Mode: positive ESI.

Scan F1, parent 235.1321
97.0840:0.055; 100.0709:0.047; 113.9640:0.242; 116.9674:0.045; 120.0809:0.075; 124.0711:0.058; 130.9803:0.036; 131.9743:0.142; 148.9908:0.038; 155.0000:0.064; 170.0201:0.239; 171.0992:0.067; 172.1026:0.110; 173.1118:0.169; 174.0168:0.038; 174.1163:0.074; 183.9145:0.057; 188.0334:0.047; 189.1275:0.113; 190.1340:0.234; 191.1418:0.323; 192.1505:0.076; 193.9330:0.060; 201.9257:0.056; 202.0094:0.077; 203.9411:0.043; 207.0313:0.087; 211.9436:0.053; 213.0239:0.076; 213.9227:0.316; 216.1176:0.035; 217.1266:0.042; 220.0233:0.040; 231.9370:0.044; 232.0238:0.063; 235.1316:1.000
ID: Mass differences fit CO2 to 191.1418, CH2O2 to 189.1275. RT 0.8 min.

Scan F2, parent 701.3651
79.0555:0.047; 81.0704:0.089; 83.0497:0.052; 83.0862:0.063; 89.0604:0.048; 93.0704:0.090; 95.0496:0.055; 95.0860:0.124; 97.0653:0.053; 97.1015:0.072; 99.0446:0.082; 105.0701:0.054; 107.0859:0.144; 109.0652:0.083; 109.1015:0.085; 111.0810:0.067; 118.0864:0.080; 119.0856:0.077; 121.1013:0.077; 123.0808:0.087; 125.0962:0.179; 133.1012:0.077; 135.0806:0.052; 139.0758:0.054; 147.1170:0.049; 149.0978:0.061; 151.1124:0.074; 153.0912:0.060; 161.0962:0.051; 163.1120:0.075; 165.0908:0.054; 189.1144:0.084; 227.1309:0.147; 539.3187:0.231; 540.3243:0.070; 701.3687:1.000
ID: Fragments with one fitting formula: 107.0859 C8H11+, 95.0860 C7H11+, 93.0704 C7H9+. RT 5.0 min.

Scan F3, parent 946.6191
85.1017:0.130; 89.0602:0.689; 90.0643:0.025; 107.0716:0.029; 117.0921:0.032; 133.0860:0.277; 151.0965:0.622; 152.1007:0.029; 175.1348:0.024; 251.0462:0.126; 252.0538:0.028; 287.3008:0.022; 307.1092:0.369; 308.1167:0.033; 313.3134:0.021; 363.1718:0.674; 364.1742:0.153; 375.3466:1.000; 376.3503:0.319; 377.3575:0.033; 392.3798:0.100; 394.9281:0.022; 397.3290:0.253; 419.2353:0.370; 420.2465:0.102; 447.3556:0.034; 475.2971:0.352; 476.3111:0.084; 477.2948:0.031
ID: Tentative composition C44H94NNaO16P+. Another ion of the same compound would help confirm this. (p = 0.75). RT 6.6 min.

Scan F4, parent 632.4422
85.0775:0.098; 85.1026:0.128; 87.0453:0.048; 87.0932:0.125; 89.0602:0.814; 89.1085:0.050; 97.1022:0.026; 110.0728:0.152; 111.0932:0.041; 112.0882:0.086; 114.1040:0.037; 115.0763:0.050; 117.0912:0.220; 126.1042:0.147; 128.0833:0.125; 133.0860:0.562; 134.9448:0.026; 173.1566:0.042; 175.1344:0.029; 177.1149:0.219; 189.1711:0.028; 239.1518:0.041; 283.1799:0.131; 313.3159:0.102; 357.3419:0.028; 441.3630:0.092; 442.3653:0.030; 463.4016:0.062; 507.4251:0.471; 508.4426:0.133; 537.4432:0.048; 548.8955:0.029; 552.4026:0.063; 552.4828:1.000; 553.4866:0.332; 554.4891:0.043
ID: Fragments with one fitting formula: 117.0912 C6H13O2+, 89.0602 C4H9O2+. Often a marker: 89.0602 (polyethylene glycol unit); isomers are possible. RT 6.7 min.

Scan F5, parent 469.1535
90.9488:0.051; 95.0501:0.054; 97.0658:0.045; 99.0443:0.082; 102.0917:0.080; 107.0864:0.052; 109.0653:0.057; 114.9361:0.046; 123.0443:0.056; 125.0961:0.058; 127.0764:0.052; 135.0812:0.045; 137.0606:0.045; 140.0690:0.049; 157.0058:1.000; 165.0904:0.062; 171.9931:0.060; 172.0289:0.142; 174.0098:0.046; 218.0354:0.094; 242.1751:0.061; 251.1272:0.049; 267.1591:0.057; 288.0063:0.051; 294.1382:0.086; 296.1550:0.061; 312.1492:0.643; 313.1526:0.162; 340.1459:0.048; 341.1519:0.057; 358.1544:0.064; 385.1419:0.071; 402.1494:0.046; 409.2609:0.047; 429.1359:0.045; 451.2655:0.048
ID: Probably not a sample metabolite as such: iron adduct ion, FeC16H34N4O6Cl+. (p = 0.59). RT 3.2 min.

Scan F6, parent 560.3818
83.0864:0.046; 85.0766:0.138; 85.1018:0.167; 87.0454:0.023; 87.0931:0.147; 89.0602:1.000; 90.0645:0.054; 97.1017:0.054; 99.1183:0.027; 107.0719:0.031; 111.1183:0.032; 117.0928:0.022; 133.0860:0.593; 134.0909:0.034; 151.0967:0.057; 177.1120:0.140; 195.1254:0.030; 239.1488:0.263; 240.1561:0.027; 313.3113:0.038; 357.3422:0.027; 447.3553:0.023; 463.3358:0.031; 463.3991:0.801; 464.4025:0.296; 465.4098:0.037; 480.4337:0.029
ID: Tentatively CCCCCCCCCCCCCCCCOCCOCCOCCOCCOCCOS(=O)(=O)O or a related isomer (C26H54O9S, [M+NH4]+). (p = 0.55). RT 6.8 min.
Possible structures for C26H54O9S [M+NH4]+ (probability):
- 0.55 CCCCCCCCCCCCCCCCOCCOCCOCCOCCOCCOS(=O)(=O)O
- 0.05 CCCCCCCCC(CCCCCC)COCCOCCOCCOCCOCCOS(=O)(=O)O
- 0.40 none of these

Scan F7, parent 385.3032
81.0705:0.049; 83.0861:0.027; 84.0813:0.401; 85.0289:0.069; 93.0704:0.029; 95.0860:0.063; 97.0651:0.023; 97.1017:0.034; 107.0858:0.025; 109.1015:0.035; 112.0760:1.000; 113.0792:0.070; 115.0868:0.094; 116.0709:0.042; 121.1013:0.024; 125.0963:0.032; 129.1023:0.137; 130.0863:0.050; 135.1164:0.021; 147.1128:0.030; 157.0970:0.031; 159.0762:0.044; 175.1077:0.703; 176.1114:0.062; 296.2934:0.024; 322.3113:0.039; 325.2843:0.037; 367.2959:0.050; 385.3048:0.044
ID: Likely formula C21H40N2O4 ([M+H]+, ion C21H41N2O4+). (p = 0.71). RT 5.2 min.

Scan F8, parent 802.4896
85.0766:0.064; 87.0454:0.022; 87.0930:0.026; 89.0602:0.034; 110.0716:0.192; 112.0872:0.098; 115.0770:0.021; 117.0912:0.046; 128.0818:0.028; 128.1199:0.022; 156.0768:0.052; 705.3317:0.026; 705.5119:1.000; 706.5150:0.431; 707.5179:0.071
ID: Fragments with one fitting formula: 156.0768 C6H10N3O2+, 85.0766 C4H9N2+. RT 6.8 min.

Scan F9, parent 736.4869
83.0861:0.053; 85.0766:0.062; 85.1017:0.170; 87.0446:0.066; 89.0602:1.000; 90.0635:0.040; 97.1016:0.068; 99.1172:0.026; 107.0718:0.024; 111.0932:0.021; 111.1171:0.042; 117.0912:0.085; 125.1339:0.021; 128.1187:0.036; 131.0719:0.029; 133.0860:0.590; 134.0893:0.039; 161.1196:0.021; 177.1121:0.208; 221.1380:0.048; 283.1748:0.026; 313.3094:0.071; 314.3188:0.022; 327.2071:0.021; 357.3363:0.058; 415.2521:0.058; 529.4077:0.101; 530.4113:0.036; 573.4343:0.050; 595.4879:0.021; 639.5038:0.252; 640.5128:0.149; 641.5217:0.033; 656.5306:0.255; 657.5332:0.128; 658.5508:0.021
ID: Tentatively CCCCCCCCCCCCCCCCOCCOCCOCCOCCOCCOCCOCCOCCOCCOS(=O)(=O)O or a related isomer (C34H70O13S, [M+NH4]+). (p = 0.56). RT 6.8 min.
Possible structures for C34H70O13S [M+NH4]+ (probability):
- 0.56 CCCCCCCCCCCCCCCCOCCOCCOCCOCCOCCOCCOCCOCCOCCOS(=O)(=O)O
- 0.44 none of these

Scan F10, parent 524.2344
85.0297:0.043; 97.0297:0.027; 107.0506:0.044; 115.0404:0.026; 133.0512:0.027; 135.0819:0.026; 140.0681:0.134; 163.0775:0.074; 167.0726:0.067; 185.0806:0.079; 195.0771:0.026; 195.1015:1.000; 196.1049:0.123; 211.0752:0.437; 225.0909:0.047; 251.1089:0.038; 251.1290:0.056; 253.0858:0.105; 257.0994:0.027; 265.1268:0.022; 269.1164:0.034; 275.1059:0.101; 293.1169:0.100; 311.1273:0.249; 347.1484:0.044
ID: Likely formula C22H34O13 ([M+NH4]+, ion C22H38NO13+). This scan alone may not settle the call. (p = 0.90). RT 1.9 min.

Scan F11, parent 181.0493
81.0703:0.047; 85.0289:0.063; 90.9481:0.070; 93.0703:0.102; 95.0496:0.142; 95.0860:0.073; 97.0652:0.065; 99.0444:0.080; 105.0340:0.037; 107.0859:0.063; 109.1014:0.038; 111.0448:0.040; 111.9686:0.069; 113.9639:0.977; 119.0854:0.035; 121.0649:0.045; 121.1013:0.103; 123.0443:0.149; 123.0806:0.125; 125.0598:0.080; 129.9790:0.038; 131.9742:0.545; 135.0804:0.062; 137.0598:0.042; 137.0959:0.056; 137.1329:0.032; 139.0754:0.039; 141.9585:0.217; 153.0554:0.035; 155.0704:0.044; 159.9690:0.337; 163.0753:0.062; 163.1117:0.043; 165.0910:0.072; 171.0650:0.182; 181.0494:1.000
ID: Composition C9H9O4+; not identified further. Some main peaks are unassigned, so the spectrum may be mixed. RT 3.2 min.

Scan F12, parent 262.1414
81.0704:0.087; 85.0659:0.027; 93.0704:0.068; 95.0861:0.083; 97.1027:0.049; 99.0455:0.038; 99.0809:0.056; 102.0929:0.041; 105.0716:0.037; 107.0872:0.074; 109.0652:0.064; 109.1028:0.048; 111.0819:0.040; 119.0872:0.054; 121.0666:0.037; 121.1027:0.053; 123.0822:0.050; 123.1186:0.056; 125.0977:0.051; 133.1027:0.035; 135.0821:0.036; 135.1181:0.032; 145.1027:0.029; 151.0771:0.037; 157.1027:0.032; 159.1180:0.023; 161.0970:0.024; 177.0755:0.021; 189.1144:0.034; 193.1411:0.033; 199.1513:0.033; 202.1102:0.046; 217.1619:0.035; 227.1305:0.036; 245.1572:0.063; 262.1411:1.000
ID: Composition C13H21NNaO3+; not identified further. Another ion of the same compound would help confirm this. RT 4.0 min.

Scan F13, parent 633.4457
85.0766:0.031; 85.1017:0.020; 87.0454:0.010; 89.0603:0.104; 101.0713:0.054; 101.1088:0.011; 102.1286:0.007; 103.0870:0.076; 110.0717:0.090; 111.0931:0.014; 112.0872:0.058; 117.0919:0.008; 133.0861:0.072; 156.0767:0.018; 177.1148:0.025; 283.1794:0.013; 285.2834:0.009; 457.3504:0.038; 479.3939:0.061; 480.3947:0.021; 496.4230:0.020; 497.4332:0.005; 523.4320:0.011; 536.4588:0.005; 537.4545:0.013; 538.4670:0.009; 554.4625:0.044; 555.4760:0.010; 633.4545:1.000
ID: Fragments with one fitting formula: 103.0870 C4H11N2O+, 101.0713 C4H9N2O+, 89.0603 C4H9O2+. Often a marker: 89.0603 (polyethylene glycol unit); isomers are possible. RT 6.1 min.

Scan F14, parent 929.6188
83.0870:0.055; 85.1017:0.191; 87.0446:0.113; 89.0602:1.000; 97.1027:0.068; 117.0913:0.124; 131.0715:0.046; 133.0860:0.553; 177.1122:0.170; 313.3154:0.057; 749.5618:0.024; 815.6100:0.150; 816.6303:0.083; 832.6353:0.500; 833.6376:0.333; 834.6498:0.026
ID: Fragments with one fitting formula: 117.0913 C6H13O2+, 89.0602 C4H9O2+, 85.1017 C6H13+. Often a marker: 89.0602 (polyethylene glycol unit); isomers are possible. RT 6.8 min.

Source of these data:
Listed for the study as a whole: Homo sapiens, environmental samples
Acquired on: Orbitrap (Q-Exactive)
Preparation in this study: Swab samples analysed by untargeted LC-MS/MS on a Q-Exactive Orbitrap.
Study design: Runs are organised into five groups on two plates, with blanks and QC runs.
This injection: material: swab
